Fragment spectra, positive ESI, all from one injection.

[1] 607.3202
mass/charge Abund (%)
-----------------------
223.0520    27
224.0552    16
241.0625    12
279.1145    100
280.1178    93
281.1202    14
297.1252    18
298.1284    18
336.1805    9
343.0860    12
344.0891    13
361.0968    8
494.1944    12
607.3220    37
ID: Tentative composition C33H51O6P2+. The selected precursor is its M+2 isotope peak. It comes off at 20.2 min.

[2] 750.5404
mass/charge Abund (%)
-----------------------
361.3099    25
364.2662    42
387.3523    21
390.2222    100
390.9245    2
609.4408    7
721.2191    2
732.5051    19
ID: Tentative composition C43H77NO7P+. It comes off at 20.1 min.

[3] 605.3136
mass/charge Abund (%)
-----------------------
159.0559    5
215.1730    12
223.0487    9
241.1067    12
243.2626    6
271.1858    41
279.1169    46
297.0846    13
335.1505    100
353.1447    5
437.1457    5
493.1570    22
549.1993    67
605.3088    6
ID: Ion formula C33H51O6P2+; adduct and structure open. This scan alone may not settle the call. It comes off at 20.2 min.

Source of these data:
Sample origin: Homo sapiens
Study design: Plasma lipidomics of two patient cohorts sampled before and one hour after an intervention: exercise treadmill testing or a planned myocardial infarction. Each patient serves as their own control.
This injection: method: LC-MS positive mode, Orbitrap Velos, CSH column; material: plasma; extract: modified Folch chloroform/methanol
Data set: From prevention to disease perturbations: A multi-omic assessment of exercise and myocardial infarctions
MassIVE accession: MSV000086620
